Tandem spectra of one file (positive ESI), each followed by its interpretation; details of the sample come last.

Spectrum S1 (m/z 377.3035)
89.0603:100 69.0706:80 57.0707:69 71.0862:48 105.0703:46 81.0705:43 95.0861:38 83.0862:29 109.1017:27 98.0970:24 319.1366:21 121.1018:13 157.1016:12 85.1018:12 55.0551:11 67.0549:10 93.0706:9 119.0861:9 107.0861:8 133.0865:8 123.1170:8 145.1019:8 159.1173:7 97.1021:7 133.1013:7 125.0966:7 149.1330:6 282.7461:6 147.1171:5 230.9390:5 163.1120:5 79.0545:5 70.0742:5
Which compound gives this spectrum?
Low-mass fragments fit 163.1120 C11H15O+, 159.1173 C12H15+, 157.1016 C12H13+, 149.1330 C11H17+, 147.1171 C11H15+, 145.1019 C11H13+, 125.0966 C8H13O+, 119.0861 C9H11+, 109.1017 C8H13+, 107.0861 C8H11+, 105.0703 C8H9+, 98.0970 C6H12N+, 95.0861 C7H11+, 93.0706 C7H9+, 89.0603 C4H9O2+, 85.1018 C6H13+, 83.0862 C6H11+, 81.0705 C6H9+, 79.0545 C6H7+, 71.0862 C5H11+, 69.0706 C5H9+, 67.0549 C5H7+. Often a marker: 89.0603 (polyethylene glycol unit); isomers are possible. Formula: undetermined. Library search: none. It comes off at 7.7 min.

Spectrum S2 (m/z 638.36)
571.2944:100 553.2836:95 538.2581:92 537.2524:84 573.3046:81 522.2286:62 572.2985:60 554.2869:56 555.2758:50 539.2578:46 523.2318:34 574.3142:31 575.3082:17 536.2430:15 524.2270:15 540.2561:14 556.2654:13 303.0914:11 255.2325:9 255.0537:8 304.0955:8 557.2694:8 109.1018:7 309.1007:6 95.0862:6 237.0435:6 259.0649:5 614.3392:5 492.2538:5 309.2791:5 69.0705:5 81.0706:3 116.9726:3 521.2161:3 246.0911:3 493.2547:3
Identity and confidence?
Low-mass fragments fit 109.1018 C8H13+, 95.0862 C7H11+. Formula: undetermined. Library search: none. It comes off at 7.7 min.

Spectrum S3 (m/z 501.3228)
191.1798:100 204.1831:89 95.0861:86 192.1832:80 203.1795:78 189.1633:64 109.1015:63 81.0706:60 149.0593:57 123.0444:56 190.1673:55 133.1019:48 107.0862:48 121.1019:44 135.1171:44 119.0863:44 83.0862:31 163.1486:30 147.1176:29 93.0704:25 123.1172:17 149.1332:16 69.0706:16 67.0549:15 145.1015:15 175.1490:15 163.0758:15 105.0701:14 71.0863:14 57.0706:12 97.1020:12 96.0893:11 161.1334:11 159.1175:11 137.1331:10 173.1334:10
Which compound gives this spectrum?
Low-mass fragments fit 173.1334 C13H17+, 163.1486 C12H19+, 161.1334 C12H17+, 159.1175 C12H15+, 149.1332 C11H17+, 147.1176 C11H15+, 145.1015 C11H13+, 137.1331 C10H17+, 123.0444 C7H7O2+, 119.0863 C9H11+, 109.1015 C8H13+, 107.0862 C8H11+, 105.0701 C8H9+, 97.1020 C7H13+, 95.0861 C7H11+, 93.0704 C7H9+, 83.0862 C6H11+, 81.0706 C6H9+, 71.0863 C5H11+, 69.0706 C5H9+, 67.0549 C5H7+, 57.0706 C4H9+. Formula: undetermined. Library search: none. It comes off at 7.7 min.

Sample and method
Organism or sample type: Euphorbiaceae
Acquired on: Q-Exactive Plus
Preparation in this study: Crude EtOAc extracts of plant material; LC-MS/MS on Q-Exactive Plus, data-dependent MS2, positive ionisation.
Setting: New Caledonia
Method: Q-Exactive Plus, ddMS2, positive mode
Extract: ethyl acetate
Material: plant crude extract
Title: New Caledonian Euphorbiaceae part2
